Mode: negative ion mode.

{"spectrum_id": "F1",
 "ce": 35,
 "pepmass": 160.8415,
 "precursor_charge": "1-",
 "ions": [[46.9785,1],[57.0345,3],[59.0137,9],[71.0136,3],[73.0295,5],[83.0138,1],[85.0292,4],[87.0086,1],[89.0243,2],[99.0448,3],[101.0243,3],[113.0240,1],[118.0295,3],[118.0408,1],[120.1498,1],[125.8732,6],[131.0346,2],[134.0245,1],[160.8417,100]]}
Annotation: No annotation. Retention 14.7 min.

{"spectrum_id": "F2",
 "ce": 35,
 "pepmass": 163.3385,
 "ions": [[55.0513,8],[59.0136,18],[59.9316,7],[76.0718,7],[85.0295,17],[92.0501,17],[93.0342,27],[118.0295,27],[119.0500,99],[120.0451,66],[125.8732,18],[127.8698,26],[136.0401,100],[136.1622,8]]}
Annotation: Unknown. Retention 14.7 min.

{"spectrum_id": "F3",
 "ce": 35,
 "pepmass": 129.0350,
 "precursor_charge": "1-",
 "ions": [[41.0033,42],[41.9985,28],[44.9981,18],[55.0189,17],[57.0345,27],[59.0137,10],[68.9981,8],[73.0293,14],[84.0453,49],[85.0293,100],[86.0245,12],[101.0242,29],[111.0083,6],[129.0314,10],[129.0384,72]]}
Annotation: Unassigned. Retention 14.7 min.

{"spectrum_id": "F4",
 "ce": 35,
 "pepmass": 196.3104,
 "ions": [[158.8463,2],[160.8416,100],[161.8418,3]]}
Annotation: Reads as inorganic or metal-containing ion. Confidence 0.80. Retention 14.7 min.

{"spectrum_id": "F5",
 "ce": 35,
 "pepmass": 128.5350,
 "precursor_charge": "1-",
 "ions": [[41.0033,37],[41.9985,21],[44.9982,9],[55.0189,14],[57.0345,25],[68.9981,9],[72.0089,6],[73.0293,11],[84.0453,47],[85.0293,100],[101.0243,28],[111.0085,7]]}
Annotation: No confident match or formula. Retention 14.7 min.

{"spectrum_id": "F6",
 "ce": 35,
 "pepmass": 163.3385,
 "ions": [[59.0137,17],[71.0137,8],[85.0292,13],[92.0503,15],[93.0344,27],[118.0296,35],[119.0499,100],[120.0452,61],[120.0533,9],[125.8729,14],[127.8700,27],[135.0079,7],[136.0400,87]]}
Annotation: Unknown. Retention 14.7 min.

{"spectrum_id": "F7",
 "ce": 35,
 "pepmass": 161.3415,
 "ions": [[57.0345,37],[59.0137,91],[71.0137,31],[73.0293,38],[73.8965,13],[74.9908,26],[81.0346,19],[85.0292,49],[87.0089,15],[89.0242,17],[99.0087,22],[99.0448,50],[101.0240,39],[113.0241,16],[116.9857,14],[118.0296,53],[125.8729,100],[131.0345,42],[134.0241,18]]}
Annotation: Not annotated. Retention 14.7 min.

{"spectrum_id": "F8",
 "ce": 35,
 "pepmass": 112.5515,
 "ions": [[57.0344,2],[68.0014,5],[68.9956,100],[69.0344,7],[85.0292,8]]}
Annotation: Unassigned. Retention 14.7 min.

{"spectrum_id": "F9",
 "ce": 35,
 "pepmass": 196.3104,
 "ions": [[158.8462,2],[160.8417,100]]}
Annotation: Reads as inorganic or metal-containing ion. Confidence 0.80. Retention 14.7 min.

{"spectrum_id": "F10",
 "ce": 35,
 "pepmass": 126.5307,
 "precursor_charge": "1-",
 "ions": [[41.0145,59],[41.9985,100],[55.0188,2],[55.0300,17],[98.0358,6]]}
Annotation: Unknown. Retention 14.7 min.

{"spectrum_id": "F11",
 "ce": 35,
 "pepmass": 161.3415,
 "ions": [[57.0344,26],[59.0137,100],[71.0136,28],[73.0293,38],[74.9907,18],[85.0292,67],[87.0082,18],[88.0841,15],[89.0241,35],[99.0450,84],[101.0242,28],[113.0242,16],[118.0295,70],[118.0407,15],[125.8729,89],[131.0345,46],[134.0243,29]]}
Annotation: No confident match or formula. Retention 14.7 min.

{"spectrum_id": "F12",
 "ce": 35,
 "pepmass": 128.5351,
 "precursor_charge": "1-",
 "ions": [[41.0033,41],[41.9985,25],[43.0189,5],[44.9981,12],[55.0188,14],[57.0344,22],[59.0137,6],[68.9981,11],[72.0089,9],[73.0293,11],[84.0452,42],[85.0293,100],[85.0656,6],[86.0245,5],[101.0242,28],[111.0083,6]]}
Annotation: Unknown. Retention 14.7 min.

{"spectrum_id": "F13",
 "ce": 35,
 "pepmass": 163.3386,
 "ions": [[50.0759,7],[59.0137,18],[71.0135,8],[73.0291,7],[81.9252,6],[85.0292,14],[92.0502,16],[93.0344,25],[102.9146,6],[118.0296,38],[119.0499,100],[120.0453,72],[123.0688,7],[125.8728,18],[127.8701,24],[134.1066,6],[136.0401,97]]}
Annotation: Unknown. Retention 14.7 min.

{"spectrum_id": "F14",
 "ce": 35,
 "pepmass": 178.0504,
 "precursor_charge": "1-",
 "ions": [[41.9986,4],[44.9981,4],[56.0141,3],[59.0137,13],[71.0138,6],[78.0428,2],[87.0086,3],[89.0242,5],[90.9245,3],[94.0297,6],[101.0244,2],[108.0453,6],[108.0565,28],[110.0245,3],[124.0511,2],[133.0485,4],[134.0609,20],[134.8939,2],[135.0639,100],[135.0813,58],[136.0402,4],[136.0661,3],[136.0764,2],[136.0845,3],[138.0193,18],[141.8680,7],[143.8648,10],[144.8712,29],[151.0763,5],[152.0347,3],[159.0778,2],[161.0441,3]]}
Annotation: Tentative composition C9H8NO3-. Some main peaks are unassigned, so the spectrum may be mixed. Retention 14.7 min.

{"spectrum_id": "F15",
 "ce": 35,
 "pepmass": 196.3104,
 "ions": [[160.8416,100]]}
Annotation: Reads as inorganic or metal-containing ion. Confidence 0.80. Retention 14.7 min.

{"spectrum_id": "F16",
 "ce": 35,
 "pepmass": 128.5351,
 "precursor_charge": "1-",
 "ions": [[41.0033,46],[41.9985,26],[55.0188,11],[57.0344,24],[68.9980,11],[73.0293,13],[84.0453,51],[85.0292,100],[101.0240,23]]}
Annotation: Not annotated. Retention 14.7 min.

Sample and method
Acquired on: Thermo Orbitrap Exploris 480
Preparation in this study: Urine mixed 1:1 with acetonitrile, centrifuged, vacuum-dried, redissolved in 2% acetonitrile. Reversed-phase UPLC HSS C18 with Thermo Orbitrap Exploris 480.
This injection: run type: pooled QC; chromatography: Reversed phase; ACQUITY UPLC HSS C18 (100 x 2.1mm,1.8um); material: Urine
Study: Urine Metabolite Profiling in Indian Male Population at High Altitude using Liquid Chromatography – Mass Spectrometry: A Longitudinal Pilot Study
